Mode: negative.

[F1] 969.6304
71.014 : 7.2 <C3H3O2->, 89.024 : 6.6 <C3H5O3->, 101.024 : 5.7 <C4H5O3->, 113.024 : 6.2 <C5H5O3->, 179.057 : 4.1 <C6H11O6->, 277.217 : 100.0 <C18H29O2->, 279.233 : 3.3, 291.232 : 5.9, 311.222 : 4.9 <C18H31O4->, 319.227 : 3.7, 397.134 : 3.4, 631.386 : 29.5 <C36H55O9->, 649.394 : 6.6, 909.610 : 32.8 <C54H85O11- loss of C2H4O2>
Annotation: Tentative composition C56H89O13-. Confidence 0.51. Collision energy 27.5.

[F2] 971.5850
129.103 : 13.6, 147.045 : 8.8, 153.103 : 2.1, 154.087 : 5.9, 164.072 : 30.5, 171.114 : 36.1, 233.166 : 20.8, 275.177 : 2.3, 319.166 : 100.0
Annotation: Small ions: 171.114 C8H15N2O2-, 154.087 C8H12NO2-, 129.103 C6H13N2O-. No formula scored well. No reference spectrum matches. Collision energy 27.5.

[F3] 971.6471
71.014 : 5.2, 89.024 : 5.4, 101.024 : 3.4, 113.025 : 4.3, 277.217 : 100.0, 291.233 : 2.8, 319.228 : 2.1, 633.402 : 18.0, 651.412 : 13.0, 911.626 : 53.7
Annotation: Precursor loses C2H4O2 to 911.626. Small ions: 89.024 C3H5O3-, 71.014 C3H3O2-. No formula scored well. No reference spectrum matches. Collision energy 27.5.

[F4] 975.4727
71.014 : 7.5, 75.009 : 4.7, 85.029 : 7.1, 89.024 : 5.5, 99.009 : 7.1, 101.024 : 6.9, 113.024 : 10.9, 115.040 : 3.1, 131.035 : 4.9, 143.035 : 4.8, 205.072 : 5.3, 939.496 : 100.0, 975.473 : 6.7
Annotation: Precursor loses HCl to 939.496. Small ions: 113.024 C5H5O3-, 101.024 C4H5O3-, 99.009 C4H3O3-, 89.024 C3H5O3-, 85.029 C4H5O2-, 71.014 C3H3O2-. No formula scored well. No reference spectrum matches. Collision energy 27.5.

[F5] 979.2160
227.035 : 4.6 <C13H7O4->, 255.030 : 12.2, 256.038 : 3.1, 268.038 : 53.4 <C15H8O5-•>, 283.061 : 100.0 <C16H11O5->, 284.033 : 68.4 <C15H8O6-•>, 285.041 : 18.4 <C15H9O6->, 325.071 : 2.3, 447.094 : 78.9 <C21H19O11->
Annotation: Tentative composition C46H43O24-. Confidence 0.51. Collision energy 27.5.

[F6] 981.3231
96.960 : 3.1, 255.029 : 4.3, 283.025 : 35.0, 284.033 : 19.7 <C15H8O6-•>, 298.048 : 85.1 <C16H10O6-•>, 299.056 : 81.0 <C16H11O6->, 503.120 : 100.0 <C24H23O12->, 547.110 : 3.0
Annotation: Tentative composition C45H57O24-. Confidence 0.68. Collision energy 27.5.

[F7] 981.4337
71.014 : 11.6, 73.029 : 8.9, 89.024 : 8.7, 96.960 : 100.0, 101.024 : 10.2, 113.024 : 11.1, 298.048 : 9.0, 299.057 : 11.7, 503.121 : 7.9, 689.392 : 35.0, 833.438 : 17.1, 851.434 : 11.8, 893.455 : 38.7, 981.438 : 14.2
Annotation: Small ions: 113.024 C5H5O3-, 101.024 C4H5O3-, 89.024 C3H5O3-, 73.029 C3H5O2-, 71.014 C3H3O2-. No formula scored well. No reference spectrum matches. Collision energy 27.5.

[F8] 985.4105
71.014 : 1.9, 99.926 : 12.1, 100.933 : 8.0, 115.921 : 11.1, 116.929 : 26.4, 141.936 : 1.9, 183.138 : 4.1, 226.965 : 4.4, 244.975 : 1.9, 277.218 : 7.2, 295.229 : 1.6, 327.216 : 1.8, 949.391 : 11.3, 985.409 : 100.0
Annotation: Precursor loses 2 H2O to 949.391. Small ions: 71.014 C3H3O2-. No formula scored well. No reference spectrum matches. Collision energy 27.5.

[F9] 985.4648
71.014 : 18.6 <C3H3O2->, 73.029 : 6.8 <C3H5O2->, 83.014 : 3.0, 85.029 : 8.2 <C4H5O2->, 89.024 : 17.0 <C3H5O3->, 95.014 : 2.6, 101.024 : 19.1 <C4H5O3->, 113.024 : 15.8 <C5H5O3->, 119.035 : 7.0 <C4H7O4->, 777.444 : 8.9 <C42H65O13->, 795.456 : 6.8 <C42H67O14->, 837.466 : 31.0 <C44H69O15->, 855.472 : 25.2, 897.485 : 100.0 <C46H73O17- loss of C2O4>
Annotation: Likely formula C48H74O21 ([M-H]-, ion C48H73O21-). Likely class: Steroids and steroid derivatives. Confidence 0.87. Collision energy 27.5.

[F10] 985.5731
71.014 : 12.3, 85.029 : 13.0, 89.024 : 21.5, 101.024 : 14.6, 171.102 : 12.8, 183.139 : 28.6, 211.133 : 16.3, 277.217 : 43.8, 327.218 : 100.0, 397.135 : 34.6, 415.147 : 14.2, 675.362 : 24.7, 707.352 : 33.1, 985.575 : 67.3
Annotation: Small ions: 101.024 C4H5O3-, 89.024 C3H5O3-, 85.029 C4H5O2-, 71.014 C3H3O2-. No formula scored well. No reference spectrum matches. Collision energy 27.5.

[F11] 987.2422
119.050 : 6.9 <C8H7O->, 145.029 : 11.4 <C9H5O2->, 163.040 : 5.2 <C9H7O3->, 165.019 : 2.6, 283.025 : 30.4, 284.033 : 2.2, 298.048 : 100.0 <C16H10O6-•>, 299.056 : 9.3 <C16H11O6->, 617.154 : 6.5 <C29H29O15->, 635.162 : 4.5 <C29H31O16->, 781.199 : 77.8 <C38H37O18->, 943.253 : 13.5 <C44H47O23- loss of CO2>
Annotation: Tentative composition C45H47O25-. Confidence 0.81. Collision energy 27.5.

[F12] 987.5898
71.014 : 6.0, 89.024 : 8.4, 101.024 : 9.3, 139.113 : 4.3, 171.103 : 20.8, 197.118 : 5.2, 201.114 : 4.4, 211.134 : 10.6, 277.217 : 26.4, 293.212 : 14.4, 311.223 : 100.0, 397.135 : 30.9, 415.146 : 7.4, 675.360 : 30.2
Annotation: Small ions: 171.103 C9H15O3-, 101.024 C4H5O3-, 89.024 C3H5O3-, 71.014 C3H3O2-. No formula scored well. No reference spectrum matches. Collision energy 27.5.

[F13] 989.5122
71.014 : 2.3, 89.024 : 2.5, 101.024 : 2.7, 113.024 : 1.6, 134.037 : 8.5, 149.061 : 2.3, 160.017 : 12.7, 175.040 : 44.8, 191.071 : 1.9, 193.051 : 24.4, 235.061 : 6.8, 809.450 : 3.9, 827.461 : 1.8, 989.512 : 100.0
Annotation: Small ions: 101.024 C4H5O3-, 89.024 C3H5O3-, 71.014 C3H3O2-. No formula scored well. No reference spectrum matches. Collision energy 27.5.

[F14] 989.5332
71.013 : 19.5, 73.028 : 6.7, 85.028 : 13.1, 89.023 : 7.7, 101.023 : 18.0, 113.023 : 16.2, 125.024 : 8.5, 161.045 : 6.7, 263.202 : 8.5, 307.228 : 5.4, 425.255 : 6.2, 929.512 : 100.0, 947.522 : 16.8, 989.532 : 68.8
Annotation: Precursor loses C2H2O to 947.522, C2H4O2 to 929.512. Small ions: 125.024 C6H5O3-. No formula scored well. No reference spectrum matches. Collision energy 27.5.

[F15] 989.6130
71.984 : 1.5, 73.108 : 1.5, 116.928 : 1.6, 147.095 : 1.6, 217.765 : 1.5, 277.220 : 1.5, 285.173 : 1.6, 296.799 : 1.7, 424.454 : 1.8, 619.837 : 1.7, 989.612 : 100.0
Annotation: Tentative composition C55H90O13P-. Collision energy 27.5.

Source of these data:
Source given for the study: Astragalus membranaceus
Instrument: Q Exactive
Project: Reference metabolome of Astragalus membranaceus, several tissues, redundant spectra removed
